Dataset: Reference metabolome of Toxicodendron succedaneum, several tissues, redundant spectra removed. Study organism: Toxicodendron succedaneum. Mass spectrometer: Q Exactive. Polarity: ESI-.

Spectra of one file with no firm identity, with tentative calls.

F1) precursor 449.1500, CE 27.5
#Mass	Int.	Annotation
59.0137	2
62.9641	22
78.9590	55	O3P-
80.9747	31	H2O3P-
149.0009	14	C4H6O4P-
205.1596	8	C14H21O-
242.9826	6	C5H9O7P2-
285.1260	1
355.1680	17	C18H28O5P-
356.1711	2
385.1783	22
386.1818	2
449.1494	100	precursor
Result: Ion C19H31O8P2-, likely [M-H]- of C19H32O8P2; structure open.

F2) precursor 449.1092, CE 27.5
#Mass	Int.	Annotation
59.0138	12	C2H3O2-
61.9883	100
71.0138	9	C3H3O2-
73.0295	3
85.0296	4	C4H5O2-
89.0246	4
93.0347	14	C6H5O-
101.0244	7	C4H5O3-
108.0220	3
113.0246	4
122.0375	18	C7H6O2-•
123.0454	12	C7H7O2-
125.0246	6	C6H5O3-
137.0245	29	C7H5O3-
151.0037	2
259.0609	6	C14H11O5-
269.0453	5	C15H9O5-
281.0667	23	C13H13O7-
287.0564	7	C15H11O6-
405.1193	26	C20H21O9-
406.1238	4
449.1101	18	precursor
Result: The ion is C21H21O11-.

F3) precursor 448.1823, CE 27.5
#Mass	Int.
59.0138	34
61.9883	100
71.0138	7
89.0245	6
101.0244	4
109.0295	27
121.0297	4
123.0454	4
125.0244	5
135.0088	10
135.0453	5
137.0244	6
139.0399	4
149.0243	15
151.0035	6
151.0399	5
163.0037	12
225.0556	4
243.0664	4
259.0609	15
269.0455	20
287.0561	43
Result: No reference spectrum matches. No formula scored well. Fragments with one fitting formula: 109.0295 C6H5O2-, 89.0245 C3H5O3-, 71.0138 C3H3O2-, 59.0138 C2H3O2-.
